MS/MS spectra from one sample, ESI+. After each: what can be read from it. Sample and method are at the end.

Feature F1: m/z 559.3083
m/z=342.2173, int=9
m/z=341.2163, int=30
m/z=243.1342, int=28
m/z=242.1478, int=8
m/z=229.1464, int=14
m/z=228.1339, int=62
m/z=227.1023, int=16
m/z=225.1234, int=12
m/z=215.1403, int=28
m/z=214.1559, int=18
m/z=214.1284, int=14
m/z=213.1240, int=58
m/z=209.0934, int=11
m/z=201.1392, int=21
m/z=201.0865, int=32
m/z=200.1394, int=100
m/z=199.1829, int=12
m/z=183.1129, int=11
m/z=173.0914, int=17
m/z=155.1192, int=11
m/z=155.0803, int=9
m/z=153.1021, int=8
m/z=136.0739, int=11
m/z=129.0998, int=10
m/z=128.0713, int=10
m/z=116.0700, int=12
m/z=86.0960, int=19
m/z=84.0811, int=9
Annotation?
Ion C24H43N6O9+, likely [M+H]+ of C24H42N6O9; structure open. RT 3.2 min.
Peak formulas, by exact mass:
229.1464: C15H19NO+•
228.1339: C10H18N3O3+
225.1234: C11H17N2O3+
215.1403: C13H17N3+•
213.1240: C10H17N2O3+
209.0934: C13H11N3+•
201.1392: C13H17N2+
201.0865: C8H13N2O4+
200.1394: C9H18N3O2+
183.1129: C9H15N2O2+
173.0914: C7H13N2O3+
155.0803: C7H11N2O2+
153.1021: C8H13N2O+
136.0739: C6H8N4+•
116.0700: C5H10NO2+
86.0960: C5H12N+
84.0811: C5H10N+

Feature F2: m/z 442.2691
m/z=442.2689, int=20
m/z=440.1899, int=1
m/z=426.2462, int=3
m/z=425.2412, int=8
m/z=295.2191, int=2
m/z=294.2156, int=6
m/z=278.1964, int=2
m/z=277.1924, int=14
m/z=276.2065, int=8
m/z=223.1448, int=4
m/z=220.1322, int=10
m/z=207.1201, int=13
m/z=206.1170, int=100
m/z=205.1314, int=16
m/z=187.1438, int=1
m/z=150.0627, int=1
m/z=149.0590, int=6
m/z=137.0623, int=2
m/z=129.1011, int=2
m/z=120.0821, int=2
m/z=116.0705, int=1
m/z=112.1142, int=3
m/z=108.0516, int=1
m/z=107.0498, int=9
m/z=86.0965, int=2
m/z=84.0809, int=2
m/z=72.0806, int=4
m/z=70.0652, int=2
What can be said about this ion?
Ion C25H36N3O4+, likely [M+H]+ of C25H35N3O4; structure open. Class: Phenols. RT 3.2 min.
Peak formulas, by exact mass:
442.2689: C25H36N3O4+ (precursor)
425.2412: C25H33N2O4+
294.2156: C16H28N3O2+
276.2065: C16H26N3O+
220.1322: C13H18NO2+
206.1170: C12H16NO2+
149.0590: C9H9O2+
107.0498: C7H7O+
72.0806: C4H10N+
Possible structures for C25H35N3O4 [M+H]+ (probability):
NCCCCN(CCCNC(=O)CCc1ccc(O)cc1)C(=O)CCc1ccc(O)cc1 (in silico): 11%
O=C(CCc1ccc(O)cc1)NCCCCNCCCNC(=O)CCc1ccc(O)cc1 (in silico): 5%
none of these: 84%

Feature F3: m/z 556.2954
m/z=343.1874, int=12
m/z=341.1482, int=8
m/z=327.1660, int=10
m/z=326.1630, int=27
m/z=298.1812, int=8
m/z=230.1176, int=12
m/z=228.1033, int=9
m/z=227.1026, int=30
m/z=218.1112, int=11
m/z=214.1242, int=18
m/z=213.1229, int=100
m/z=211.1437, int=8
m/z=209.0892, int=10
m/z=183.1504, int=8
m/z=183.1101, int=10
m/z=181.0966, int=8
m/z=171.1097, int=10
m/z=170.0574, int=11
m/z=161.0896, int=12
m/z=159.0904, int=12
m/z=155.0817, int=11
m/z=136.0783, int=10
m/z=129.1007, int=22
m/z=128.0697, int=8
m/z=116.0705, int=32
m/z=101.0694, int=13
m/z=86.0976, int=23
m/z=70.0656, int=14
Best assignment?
Ion C25H42N5O9+, likely [M+H]+ of C25H41N5O9; structure open. This scan alone may not settle the call. RT 3.2 min.
Peak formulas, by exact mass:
230.1176: C14H16NO2+
227.1026: C10H15N2O4+
213.1229: C10H17N2O3+
211.1437: C11H19N2O2+
183.1101: C7H13N5O+•
181.0966: C9H13N2O2+
159.0904: C10H11N2+
155.0817: C7H11N2O2+
128.0697: C6H10NO2+
116.0705: C5H10NO2+
70.0656: C4H8N+
Possible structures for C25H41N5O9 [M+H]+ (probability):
CC(=O)NC(C(=O)NC(C(=O)NC(C(=O)N1CCCC1C(=O)N1CCCC1C(=O)O)C(C)C)C(C)O)C(C)O (in silico): 17%
none of these: 83%

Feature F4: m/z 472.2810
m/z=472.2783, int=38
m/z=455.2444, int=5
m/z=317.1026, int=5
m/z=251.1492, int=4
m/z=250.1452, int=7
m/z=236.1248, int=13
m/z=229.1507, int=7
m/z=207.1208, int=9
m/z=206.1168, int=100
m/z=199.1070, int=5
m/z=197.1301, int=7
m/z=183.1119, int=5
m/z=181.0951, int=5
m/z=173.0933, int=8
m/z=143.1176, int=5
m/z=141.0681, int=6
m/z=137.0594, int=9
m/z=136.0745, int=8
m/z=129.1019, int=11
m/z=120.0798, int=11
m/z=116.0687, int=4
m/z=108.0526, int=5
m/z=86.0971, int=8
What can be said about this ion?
Ion C26H38N3O5+, likely [M+H]+ of C26H37N3O5; structure open. Class: Phenols. RT 3.3 min.
Peak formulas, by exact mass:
472.2783: C26H38N3O5+ (precursor)
206.1168: C12H16NO2+
199.1070: C9H15N2O3+
183.1119: C9H15N2O2+
143.1176: C7H15N2O+
137.0594: C8H9O2+
136.0745: C8H10NO+
129.1019: C6H13N2O+
120.0798: C8H10N+
86.0971: C5H12N+
Possible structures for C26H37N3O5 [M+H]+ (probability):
COc1cc(CCC(=O)NCCCCNCCCNC(=O)CCc2ccc(O)cc2)ccc1O (in silico): 17%
COc1cc(CCC(=O)NCCCCNCCCNC(=O)CCc2cccc(O)c2)ccc1O (in silico): 3%
none of these: 80%

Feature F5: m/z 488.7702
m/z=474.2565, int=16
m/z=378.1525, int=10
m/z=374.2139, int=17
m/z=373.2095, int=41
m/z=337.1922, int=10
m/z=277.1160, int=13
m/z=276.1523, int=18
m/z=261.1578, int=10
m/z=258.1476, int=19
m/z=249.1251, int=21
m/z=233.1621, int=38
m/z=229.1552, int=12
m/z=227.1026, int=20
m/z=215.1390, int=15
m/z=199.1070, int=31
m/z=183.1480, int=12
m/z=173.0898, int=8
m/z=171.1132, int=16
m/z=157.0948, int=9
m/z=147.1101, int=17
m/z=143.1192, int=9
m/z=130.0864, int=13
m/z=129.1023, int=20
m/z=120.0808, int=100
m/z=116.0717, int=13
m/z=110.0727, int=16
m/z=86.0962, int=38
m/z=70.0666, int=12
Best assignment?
Small ions: 130.0864 C6H12NO2+, 129.1023 C6H13N2O+, 120.0808 C8H10N+, 86.0962 C5H12N+. Possible markers: 120.0808 (phenylalanine immonium), 86.0962 (leucine or isoleucine immonium). RT 3.4 min.

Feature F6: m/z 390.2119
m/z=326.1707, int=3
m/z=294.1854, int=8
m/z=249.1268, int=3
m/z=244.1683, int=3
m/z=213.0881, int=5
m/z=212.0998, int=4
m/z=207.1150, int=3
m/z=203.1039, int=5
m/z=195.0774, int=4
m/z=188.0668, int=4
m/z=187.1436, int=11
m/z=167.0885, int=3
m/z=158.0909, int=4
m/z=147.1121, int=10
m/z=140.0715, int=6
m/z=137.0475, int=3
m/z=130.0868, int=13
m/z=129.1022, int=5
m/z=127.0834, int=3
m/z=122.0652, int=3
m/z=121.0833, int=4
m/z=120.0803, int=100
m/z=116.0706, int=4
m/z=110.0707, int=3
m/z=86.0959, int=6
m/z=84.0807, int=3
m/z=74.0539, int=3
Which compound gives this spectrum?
Small ions: 147.1121 C6H15N2O2+, 130.0868 C6H12NO2+, 129.1022 C6H13N2O+, 120.0803 C8H10N+, 86.0959 C5H12N+. Possible markers: 120.0803 (phenylalanine immonium). RT 3.4 min.

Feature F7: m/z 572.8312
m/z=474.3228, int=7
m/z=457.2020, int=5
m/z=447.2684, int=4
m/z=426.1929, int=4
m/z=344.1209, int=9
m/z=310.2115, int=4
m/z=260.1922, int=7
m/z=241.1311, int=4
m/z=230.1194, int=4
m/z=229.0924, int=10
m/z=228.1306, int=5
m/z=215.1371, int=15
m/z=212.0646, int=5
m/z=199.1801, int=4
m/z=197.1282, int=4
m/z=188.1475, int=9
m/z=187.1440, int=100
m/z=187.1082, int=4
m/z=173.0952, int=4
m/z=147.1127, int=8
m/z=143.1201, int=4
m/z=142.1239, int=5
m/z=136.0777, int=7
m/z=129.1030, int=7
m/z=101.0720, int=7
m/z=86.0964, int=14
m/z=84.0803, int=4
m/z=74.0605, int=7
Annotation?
Small ions: 147.1127 C6H15N2O2+, 86.0964 C5H12N+, 74.0605 C3H8NO+. RT 3.5 min.

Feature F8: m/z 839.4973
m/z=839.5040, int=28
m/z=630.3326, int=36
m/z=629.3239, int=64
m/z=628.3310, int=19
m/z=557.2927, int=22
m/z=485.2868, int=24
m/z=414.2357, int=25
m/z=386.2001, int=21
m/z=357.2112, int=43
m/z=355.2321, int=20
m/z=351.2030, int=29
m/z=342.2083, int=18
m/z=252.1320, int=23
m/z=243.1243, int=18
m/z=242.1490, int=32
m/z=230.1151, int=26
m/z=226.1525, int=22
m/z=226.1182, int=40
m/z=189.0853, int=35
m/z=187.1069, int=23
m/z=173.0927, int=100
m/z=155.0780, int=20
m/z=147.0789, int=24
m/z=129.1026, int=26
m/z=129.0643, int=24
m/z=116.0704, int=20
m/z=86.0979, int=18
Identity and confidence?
Small ions: 129.1026 C6H13N2O+, 116.0704 C5H10NO2+. RT 3.5 min.

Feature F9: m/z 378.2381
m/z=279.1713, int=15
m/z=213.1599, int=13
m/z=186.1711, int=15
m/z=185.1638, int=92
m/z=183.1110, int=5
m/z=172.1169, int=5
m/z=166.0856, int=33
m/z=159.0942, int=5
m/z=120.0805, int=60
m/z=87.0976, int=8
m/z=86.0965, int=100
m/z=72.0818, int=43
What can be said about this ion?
[M+H]+ of C20H31N3O4; a weak lead is Val-Ile-Phe, CCC(C)C(NC(=O)C(N)C(C)C)C(=O)NC(Cc1ccccc1)C(=O)O or something close to it. Class: Polypeptides. RT 3.5 min.
Peak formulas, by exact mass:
279.1713: C18H21N3+•
213.1599: C11H21N2O2+
185.1638: C10H21N2O+
166.0856: C9H12NO2+
120.0805: C8H10N+
86.0965: C5H12N+
Possible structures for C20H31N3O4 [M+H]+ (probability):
Val-Leu-Phe, CC(C)CC(NC(=O)C(N)C(C)C)C(=O)NC(Cc1ccccc1)C(=O)O: 19%
Val-Ile-Phe, CCC(C)C(NC(=O)C(N)C(C)C)C(=O)NC(Cc1ccccc1)C(=O)O: 8%
none of these: 73%

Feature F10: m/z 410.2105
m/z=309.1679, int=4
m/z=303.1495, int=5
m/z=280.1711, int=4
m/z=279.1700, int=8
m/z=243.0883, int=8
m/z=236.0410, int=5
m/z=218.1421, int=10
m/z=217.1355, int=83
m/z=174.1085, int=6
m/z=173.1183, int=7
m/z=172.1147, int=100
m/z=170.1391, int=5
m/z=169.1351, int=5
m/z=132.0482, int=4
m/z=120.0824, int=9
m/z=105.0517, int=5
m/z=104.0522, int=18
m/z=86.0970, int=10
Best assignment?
Ion C20H32N3O4S+, likely [M+H]+ of C20H31N3O4S; structure open. Class: Polypeptides. RT 3.6 min.
Peak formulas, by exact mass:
279.1700: C15H23N2O3+
217.1355: C10H21N2OS+
172.1147: C9H18NS+
104.0522: C4H10NS+
86.0970: C5H12N+
Possible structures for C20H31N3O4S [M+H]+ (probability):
Met-Leu-Phe acetate salt, CSCCC(N)C(=O)NC(CC(C)C)C(=O)NC(Cc1ccccc1)C(=O)O: 30%
Met-Ile-Phe, CCC(C)C(NC(=O)C(N)CCSC)C(=O)NC(Cc1ccccc1)C(=O)O: 10%
none of these: 60%

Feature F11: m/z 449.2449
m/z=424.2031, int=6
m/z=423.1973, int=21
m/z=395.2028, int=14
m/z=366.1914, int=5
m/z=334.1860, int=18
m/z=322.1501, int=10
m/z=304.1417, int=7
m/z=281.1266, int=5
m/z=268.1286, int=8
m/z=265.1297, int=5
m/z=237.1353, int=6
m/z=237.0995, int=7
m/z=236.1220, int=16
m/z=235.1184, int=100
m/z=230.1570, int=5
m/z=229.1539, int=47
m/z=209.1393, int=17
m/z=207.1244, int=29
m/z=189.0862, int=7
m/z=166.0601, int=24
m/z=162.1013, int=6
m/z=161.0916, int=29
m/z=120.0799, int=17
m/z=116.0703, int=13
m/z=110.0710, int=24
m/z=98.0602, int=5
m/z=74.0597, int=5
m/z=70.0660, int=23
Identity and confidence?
Reads as magnesium adduct ion (MgC17H37N4O8+). RT 3.6 min.

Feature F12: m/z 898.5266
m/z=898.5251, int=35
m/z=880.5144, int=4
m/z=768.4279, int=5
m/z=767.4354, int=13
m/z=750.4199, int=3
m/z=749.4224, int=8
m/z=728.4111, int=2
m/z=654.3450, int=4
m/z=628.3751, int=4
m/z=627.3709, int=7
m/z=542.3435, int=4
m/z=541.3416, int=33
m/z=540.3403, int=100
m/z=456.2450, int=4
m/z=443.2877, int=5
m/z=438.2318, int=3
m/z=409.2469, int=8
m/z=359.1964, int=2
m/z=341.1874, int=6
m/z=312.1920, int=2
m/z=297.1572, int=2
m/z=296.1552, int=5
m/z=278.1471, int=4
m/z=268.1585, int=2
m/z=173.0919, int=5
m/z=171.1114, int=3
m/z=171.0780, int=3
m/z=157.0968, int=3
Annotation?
Best ion formula, uncertain: C41H72N9O13+. RT 3.7 min.
Peak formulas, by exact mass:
898.5251: C41H72N9O13+ (precursor)
296.1552: C9H22N5O6+
173.0919: C7H13N2O3+

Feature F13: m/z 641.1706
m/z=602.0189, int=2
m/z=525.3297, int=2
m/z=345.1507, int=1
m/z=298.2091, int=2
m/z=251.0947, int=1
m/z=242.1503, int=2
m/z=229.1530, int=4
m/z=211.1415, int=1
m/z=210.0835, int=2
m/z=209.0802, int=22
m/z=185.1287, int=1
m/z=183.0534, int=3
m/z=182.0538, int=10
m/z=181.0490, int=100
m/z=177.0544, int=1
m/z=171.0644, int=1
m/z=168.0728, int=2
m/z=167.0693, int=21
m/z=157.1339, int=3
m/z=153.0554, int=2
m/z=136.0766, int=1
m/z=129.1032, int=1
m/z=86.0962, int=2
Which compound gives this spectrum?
Best ion formula, uncertain: C28H33O17+. RT 3.7 min.
Peak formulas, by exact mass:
209.0802: C11H13O4+
181.0490: C9H9O4+
167.0693: C9H11O3+

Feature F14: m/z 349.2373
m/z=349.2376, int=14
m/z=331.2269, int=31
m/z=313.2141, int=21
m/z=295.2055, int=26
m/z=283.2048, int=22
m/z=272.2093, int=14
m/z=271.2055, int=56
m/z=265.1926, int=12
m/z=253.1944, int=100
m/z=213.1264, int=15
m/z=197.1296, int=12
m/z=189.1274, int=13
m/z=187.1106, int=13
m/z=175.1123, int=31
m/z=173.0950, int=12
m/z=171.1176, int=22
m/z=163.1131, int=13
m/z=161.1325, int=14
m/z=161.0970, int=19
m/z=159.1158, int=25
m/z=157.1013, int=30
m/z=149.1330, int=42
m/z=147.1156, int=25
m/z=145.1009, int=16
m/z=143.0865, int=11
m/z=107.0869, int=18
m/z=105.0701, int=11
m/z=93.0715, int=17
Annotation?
Ion C21H33O4+, likely [M+H]+ of C21H32O4; structure open. Class: Steroids and steroid derivatives. RT 3.8 min.
Peak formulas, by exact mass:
349.2376: C21H33O4+ (precursor)
331.2269: C21H31O3+
313.2141: C21H29O2+
295.2055: C21H27O+
283.2048: C20H27O+
271.2055: C19H27O+
253.1944: C19H25+
189.1274: C13H17O+
187.1106: C13H15O+
175.1123: C12H15O+
173.0950: C12H13O+
161.1325: C12H17+
159.1158: C12H15+
157.1013: C12H13+
149.1330: C11H17+
147.1156: C11H15+
145.1009: C11H13+
105.0701: C8H9+
Possible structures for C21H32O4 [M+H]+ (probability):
CC(=O)C1(O)CCC2C3CCC4CC(O)CCC4(C)C3C(=O)CC21C: 44%
Alfadolone, CC12CC(=O)C3C(CCC4CC(O)CCC43C)C1CCC2C(=O)CO: 30%
CC(=O)C1(O)CCC2C3CC(=O)C4CC(O)CCC4(C)C3CCC21C: 6%
none of these: 20%

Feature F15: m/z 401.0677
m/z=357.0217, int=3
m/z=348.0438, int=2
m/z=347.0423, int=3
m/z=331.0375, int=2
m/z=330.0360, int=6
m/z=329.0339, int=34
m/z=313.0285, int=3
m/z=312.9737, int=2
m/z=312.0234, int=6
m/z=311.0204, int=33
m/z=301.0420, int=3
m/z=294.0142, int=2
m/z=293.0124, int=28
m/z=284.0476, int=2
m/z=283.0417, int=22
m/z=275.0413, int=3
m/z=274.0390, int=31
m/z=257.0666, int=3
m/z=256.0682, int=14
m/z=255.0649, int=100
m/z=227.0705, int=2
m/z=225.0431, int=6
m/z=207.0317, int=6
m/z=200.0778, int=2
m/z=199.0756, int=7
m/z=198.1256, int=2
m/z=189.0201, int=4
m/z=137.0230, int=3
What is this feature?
Likely siloxane background ion. This scan alone may not settle the call. RT 4.0 min.

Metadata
Sample origin: Acinonyx jubatus
Instrument: maXis
Preparation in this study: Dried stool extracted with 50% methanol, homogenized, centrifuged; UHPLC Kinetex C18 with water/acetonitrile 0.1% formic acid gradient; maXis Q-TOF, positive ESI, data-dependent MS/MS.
Health: healthy
Material: feces
Study: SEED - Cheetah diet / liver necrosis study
Tags: cheetah, liver, diet, food, fecal
Accession: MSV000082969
